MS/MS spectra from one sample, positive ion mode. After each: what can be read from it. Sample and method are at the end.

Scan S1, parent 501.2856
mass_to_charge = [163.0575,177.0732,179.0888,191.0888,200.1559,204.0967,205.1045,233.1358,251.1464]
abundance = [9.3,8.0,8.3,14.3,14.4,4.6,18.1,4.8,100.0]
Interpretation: Possibly a dimer of the ion at 251.1464. Formula candidates: C30H45O2S2+ 0.10. Observed at 9.4 min.

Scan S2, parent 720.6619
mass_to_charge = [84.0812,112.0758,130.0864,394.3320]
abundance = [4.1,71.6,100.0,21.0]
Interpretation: By mass alone: 130.0864 C6H12NO2+, 112.0758 C6H10NO+. Formula candidates: C44H86N3O4+ 0.32. Observed at 11.7 min.

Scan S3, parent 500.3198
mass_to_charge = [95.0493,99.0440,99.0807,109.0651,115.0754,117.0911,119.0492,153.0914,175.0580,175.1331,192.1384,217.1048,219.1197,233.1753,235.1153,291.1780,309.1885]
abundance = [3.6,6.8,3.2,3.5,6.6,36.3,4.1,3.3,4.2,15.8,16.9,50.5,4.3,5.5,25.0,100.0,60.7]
ann = ["","C5H7O2+","","","C6H11O2+","C6H13O2+","C8H7O+","","C11H11S+","C9H19O3+","C12H18NO+","C14H17S+","C14H19S+","","C14H19OS+","C18H27OS+","C18H29O2S+ (loss of C12H17NO)"]
Interpretation: Tentative composition C30H46NO3S+. Observed at 8.0 min.

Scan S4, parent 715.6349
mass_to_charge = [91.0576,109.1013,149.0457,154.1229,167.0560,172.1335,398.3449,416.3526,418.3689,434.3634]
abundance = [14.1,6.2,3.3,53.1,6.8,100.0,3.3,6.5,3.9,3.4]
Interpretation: Formula candidates: C45H83N2O4+ 0.52. Under C45H83N2O4+: fragments: 416.3526 C27H46NO2+, 172.1335 C9H18NO2+, 154.1229 C9H16NO+, 109.1013 C8H13+. Observed at 11.1 min.

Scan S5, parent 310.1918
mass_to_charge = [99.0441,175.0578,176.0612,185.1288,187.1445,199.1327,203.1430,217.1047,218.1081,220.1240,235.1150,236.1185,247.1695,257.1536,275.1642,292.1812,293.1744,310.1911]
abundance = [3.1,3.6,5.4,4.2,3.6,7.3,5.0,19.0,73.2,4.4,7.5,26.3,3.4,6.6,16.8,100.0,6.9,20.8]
ann = ["","","","","","","C14H19O+ (loss of C5H5N3)","","","","","C15H14N3+ (loss of C4H10O)","","","","C19H22N3+ (loss of H2O)","","C19H24N3O+ (precursor)"]
Interpretation: Likely formula C19H23N3O ([M+H]+, ion C19H24N3O+). Observed at 8.0 min.
Candidates for C19H23N3O [M+H]+, with the chance of each: 19% 2-(3-butyl-2-iminobenzimidazol-1-yl)-1-phenylethanol, CCCCn1c(=N)n(CC(O)c2ccccc2)c2ccccc21; 81% not listed

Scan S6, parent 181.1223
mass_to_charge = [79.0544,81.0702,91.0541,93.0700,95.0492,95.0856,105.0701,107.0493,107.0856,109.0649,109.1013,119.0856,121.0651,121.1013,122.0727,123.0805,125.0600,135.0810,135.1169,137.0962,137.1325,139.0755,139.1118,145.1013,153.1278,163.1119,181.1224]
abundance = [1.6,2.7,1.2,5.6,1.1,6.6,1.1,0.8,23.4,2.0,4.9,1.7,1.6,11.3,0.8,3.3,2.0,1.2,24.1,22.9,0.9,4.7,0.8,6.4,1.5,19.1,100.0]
ann = ["C6H7+ (loss of C5H10O2)","C6H9+ (loss of C5H8O2)","C7H7+ (loss of C4H10O2)","C7H9+ (loss of C4H8O2)","C6H7O+ (loss of C5H10O)","C7H11+ (loss of C4H6O2)","C8H9+ (loss of C3H8O2)","","C8H11+ (loss of C3H6O2)","C7H9O+ (loss of C4H8O)","C8H13+ (loss of C3H4O2)","C9H11+ (loss of C2H6O2)","C8H9O+ (loss of C3H8O)","","","","C7H9O2+ (loss of C4H8)","C9H11O+ (loss of C2H6O)","C10H15+ (loss of CH2O2)","C9H13O+ (loss of C2H4O)","","C8H11O2+ (loss of C3H6)","","C11H13+ (loss of 2 H2O)","C10H17O+ (loss of CO)","C11H15O+ (loss of H2O)","C11H17O2+ (precursor)"]
Interpretation: [M+H]+ of C11H16O2, probably Dihydroactinidiolide, CC1(C)CCCC2(C)OC(=O)C=C12. Class: Benzofurans. Observed at 8.0 min.
Candidates for C11H16O2 [M+H]+, with the chance of each: 82% Dihydroactinidiolide, CC1(C)CCCC2(C)OC(=O)C=C12; 18% not listed

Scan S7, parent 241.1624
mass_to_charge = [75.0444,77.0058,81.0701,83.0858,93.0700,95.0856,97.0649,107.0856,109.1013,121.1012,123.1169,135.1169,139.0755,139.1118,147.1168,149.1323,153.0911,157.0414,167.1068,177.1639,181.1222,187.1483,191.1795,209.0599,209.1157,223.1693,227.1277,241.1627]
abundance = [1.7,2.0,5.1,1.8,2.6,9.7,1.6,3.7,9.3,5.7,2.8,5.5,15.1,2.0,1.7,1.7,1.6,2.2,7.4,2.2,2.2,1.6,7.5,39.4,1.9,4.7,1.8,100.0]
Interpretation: Tentative composition C14H25OS+. A better scan would help confirm this. Observed at 9.3 min.

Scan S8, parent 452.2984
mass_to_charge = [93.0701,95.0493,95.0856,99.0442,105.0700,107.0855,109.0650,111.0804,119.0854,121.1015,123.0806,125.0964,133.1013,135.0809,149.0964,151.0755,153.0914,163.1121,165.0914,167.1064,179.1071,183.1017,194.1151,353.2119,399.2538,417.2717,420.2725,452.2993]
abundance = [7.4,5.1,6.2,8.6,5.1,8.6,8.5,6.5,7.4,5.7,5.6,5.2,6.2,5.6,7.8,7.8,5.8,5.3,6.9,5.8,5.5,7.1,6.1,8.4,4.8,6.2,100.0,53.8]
ann = ["C7H9+","C6H7O+","C7H11+","C5H7O2+","C8H9+","C8H11+","C7H9O+","C7H11O+","C9H11+","","","C8H13O+","C10H13+","C9H11O+","C10H13O+","C9H11O2+","C9H13O2+","C11H15O+","C10H13O2+","C10H15O2+","C11H15O2+","C10H15O3+","C9H17NNaO2+","","","","C22H39NNaO5+ (loss of CH4O)","C23H43NNaO6+ (precursor)"]
Interpretation: Likely formula C23H43NO6 ([M+Na]+, ion C23H43NNaO6+). Observed at 9.5 min.

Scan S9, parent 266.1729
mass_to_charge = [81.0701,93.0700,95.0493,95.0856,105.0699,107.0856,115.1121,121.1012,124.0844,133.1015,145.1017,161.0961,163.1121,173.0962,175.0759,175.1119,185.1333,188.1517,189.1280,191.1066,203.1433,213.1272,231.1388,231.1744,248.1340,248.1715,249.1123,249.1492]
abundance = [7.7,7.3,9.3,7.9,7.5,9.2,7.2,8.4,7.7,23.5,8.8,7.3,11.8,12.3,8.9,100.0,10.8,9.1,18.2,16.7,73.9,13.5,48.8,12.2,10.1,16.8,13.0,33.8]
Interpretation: By mass alone: 115.1121 C7H15O+, 95.0856 C7H11+, 81.0701 C6H9+. Observed at 8.4 min.

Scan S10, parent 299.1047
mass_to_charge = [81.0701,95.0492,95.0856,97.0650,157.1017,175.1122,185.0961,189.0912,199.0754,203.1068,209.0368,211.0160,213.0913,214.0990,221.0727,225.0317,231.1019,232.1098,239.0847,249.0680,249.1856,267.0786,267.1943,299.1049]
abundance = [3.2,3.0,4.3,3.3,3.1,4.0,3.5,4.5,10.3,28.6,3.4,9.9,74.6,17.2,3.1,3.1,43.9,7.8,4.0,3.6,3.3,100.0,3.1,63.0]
ann = ["","","C7H11+","","","C12H15O+ (loss of C3H5ClO3)","","C12H13O2+ (loss of C3H7ClO2)","C13H11O2+ (loss of C2H9ClO2)","C13H15O2+ (loss of C2H5ClO2)","","C10H8ClO3+ (loss of C5H12O)","C14H13O2+ (loss of CH7ClO2)","C14H14O2+•","","","C14H15O3+ (loss of CH5ClO)","","","","","C14H16ClO3+ (loss of CH4O)","","C15H20ClO4+ (precursor)"]
Interpretation: Tentative composition C15H20ClO4+. Observed at 10.2 min.
Candidates for C15H19ClO4 [M+H]+, with the chance of each: 29% COC(=O)c1c(C)c(CC=CCCl)c(C)c(OC)c1O; 11% methyl 8-(1-chloro-2,6-dioxocyclohexyl)oct-6-ynoate, COC(=O)CCCCC#CCC1(Cl)C(=O)CCCC1=O; 9% COC(=O)c1c(C)c(CCCl)c(CO)c2c1OCCC2; 51% not listed

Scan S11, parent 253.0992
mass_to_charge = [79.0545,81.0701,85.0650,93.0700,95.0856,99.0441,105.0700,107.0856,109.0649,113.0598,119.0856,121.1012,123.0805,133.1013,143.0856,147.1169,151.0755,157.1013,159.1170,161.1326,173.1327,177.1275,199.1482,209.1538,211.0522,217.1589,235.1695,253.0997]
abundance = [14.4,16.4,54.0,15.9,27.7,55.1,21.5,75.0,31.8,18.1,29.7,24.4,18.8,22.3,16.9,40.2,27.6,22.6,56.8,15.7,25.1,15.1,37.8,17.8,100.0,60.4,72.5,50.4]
ann = ["C6H7+ (loss of C9H11KO)","C6H9+ (loss of C9H9KO)","C5H9O+ (loss of C10H9K)","C7H9+ (loss of C8H9KO)","C7H11+ (loss of C8H7KO)","","C8H9+ (loss of C7H9KO)","C8H11+ (loss of C7H7KO)","C7H9O+ (loss of C8H9K)","","C9H11+ (loss of C6H7KO)","","","C10H13+ (loss of C5H5KO)","C11H11+ (loss of C4H7KO)","C11H15+ (loss of C4H3KO)","","C12H13+ (loss of C3H5KO)","C12H15+ (loss of C3H3KO)","C12H17+ (loss of C3HKO)","C13H17+ (loss of C2HKO)","C12H17O+ (loss of C3HK)","","","C12H12KO+ (loss of C3H6)","","","C15H18KO+ (precursor)"]
Interpretation: Tentative composition C15H18KO+. This ion alone may not settle the call. Observed at 8.2 min.

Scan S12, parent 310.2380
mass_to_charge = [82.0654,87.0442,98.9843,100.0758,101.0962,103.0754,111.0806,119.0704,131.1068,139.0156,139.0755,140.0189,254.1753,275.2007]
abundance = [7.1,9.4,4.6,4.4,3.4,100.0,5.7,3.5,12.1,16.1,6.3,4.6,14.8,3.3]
ann = ["C5H8N+","C4H7O2+","","C5H10NO+","","C5H11O2+","C7H11O+ (loss of C11H21NO2)","","C7H15O2+ (loss of C11H17NO)","","C8H11O2+ (loss of C10H21NO)","","C14H24NO3+ (loss of C4H8)",""]
Interpretation: Likely formula C18H31NO3 ([M+H]+, ion C18H32NO3+). Observed at 10.0 min.

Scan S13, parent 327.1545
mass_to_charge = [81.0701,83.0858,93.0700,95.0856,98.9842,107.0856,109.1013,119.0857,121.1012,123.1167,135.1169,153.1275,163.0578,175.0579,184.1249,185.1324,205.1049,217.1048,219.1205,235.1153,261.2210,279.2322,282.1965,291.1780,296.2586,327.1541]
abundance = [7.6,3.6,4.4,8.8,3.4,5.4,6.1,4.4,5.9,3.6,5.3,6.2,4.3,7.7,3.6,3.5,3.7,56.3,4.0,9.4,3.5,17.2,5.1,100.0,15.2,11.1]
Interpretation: Neutral losses: HCl to 291.1780. By mass alone: 153.1275 C10H17O+, 135.1169 C10H15+, 109.1013 C8H13+, 107.0856 C8H11+, 95.0856 C7H11+, 81.0701 C6H9+. Observed at 10.4 min.

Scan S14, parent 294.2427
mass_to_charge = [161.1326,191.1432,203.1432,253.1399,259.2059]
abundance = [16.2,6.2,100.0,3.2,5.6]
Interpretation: Likely formula C18H28O2 ([M+NH4]+, ion C18H32NO2+). Some main peaks are unassigned, so the spectrum may be mixed. Observed at 9.4 min.

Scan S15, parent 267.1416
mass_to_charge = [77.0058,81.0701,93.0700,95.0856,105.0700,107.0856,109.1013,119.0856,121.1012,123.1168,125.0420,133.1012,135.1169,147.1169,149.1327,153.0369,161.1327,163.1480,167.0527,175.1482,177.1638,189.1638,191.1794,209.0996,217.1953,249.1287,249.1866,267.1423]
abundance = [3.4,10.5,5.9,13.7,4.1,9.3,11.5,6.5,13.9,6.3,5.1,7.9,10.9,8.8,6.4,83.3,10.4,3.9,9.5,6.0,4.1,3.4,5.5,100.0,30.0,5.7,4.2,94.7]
ann = ["","C6H9+ (loss of C9H14O2S)","C7H9+ (loss of C8H14O2S)","C7H11+ (loss of C8H12O2S)","C8H9+ (loss of C7H14O2S)","C8H11+ (loss of C7H12O2S)","C8H13+ (loss of C7H10O2S)","C9H11+ (loss of C6H12O2S)","","C9H15+ (loss of C6H8O2S)","C7H9S+ (loss of C8H14O2)","C10H13+ (loss of C5H10O2S)","C10H15+ (loss of C5H8O2S)","C11H15+ (loss of C4H8O2S)","C11H17+ (loss of C4H6O2S)","C8H9OS+ (loss of C7H14O)","C12H17+ (loss of C3H6O2S)","","C9H11OS+ (loss of C6H12O)","C13H19+ (loss of C2H4O2S)","C13H21+ (loss of C2H2O2S)","","C14H23+ (loss of CO2S)","C12H17OS+ (loss of C3H6O)","","","","C15H23O2S+ (precursor)"]
Interpretation: Tentative composition C15H23O2S+. Observed at 10.0 min.

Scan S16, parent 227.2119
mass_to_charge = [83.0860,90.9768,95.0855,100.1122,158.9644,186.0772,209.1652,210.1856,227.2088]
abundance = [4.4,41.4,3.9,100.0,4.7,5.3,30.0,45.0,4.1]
ann = ["C6H11+ (loss of C7H16N2O)","","","C6H14N+ (loss of C7H13NO)","","","","C13H24NO+ (loss of NH3)",""]
Interpretation: Likely formula C13H26N2O ([M+H]+, ion C13H27N2O+). Observed at 12.0 min.

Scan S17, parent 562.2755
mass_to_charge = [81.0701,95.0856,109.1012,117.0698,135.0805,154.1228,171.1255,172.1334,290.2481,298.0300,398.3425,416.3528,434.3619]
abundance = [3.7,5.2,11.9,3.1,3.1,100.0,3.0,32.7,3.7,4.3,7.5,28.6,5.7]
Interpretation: By mass alone: 172.1334 C9H18NO2+, 154.1228 C9H16NO+, 109.1012 C8H13+, 95.0856 C7H11+. Observed at 11.8 min.

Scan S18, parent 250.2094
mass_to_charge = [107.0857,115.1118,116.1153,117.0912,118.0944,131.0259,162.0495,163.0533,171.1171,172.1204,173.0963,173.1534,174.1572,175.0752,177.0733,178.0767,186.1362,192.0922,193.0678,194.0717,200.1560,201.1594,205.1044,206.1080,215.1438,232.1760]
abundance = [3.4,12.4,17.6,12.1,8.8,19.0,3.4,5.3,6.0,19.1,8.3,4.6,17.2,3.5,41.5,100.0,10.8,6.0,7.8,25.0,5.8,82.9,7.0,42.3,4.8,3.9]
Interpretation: Tentative composition C13H29O4+. The selected precursor is its M+1 isotope peak. Observed at 8.2 min.

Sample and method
Source given for the study: environmental samples
Instrument: Q Exactive
Study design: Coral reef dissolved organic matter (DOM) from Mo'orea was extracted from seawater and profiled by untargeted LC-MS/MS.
Material: seawater DOM (PPL extract)
Method: Q Exactive LC-MS/MS, PPL extract
Setting: coral reef, Mo'orea
Data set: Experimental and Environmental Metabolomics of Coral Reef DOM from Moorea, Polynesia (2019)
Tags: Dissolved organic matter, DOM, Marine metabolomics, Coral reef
